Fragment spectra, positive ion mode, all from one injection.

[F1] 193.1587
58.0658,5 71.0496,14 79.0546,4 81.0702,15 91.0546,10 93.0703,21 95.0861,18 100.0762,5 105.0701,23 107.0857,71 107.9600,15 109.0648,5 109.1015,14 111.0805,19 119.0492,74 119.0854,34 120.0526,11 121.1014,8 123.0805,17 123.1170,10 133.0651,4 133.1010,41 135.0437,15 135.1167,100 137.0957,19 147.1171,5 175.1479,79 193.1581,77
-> Small ions: 135.1167 C10H15+, 133.1010 C10H13+, 123.1170 C9H15+, 123.0805 C8H11O+, 119.0854 C9H11+, 111.0805 C7H11O+, 109.1015 C8H13+, 107.0857 C8H11+, 105.0701 C8H9+, 95.0861 C7H11+, 93.0703 C7H9+, 91.0546 C7H7+, 81.0702 C6H9+, 71.0496 C4H7O+. Retention 228 s.

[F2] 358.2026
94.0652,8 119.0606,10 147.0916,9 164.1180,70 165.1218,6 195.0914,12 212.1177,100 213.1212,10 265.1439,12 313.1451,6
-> Small ions: 164.1180 C9H14N3+, 147.0916 C9H11N2+, 119.0606 C7H7N2+, 94.0652 C6H8N+. Retention 229 s.

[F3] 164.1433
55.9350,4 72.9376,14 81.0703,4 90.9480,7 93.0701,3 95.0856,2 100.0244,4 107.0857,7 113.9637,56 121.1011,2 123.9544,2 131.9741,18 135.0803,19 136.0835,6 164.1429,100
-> Small ions: 107.0857 C8H11+, 81.0703 C6H9+. Retention 229 s.

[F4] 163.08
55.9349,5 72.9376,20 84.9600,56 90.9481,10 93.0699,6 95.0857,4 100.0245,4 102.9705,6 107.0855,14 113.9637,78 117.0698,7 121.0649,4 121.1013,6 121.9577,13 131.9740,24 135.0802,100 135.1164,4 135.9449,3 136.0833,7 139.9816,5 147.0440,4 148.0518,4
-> Unassigned. Retention 230 s.

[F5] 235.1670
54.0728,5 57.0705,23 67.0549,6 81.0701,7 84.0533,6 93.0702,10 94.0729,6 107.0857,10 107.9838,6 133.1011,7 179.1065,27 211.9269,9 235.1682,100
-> Small ions: 81.0701 C6H9+. Retention 231 s.

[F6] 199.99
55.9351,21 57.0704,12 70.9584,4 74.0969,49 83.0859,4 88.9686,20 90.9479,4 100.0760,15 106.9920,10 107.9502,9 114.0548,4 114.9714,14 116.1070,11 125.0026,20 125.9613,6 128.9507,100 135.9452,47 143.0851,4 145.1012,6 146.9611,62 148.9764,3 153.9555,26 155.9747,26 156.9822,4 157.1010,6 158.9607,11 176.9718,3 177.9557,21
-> Probably not a sample metabolite as such: iron adduct ion, FeC4H13O3Cl+. Retention 231 s.

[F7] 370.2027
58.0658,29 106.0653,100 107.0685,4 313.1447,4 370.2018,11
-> Small ions: 106.0653 C7H8N+. Retention 231 s.

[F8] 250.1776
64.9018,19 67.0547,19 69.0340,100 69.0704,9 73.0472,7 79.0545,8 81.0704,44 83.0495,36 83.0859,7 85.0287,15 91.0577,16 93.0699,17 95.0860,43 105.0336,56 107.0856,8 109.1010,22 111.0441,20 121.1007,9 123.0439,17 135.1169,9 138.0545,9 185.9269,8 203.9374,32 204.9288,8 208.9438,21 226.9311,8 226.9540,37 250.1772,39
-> Small ions: 109.1010 C8H13+, 95.0860 C7H11+, 85.0287 C4H5O2+, 83.0859 C6H11+, 83.0495 C5H7O+, 81.0704 C6H9+, 69.0704 C5H9+, 69.0340 C4H5O+, 67.0547 C5H7+. Retention 231 s.

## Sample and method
Sample origin: Euphorbiaceae
Instrument: Q-Exactive Plus
Preparation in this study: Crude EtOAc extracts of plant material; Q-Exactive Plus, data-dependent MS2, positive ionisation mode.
Extract: ethyl acetate
Setting: New Caledonia
Method: Q-Exactive Plus, ddMS2, positive mode
Material: plant crude extract
Dataset: New Caledonian Euphorbiaceae part1
Keywords: euphorbiaceae, new-caledonia
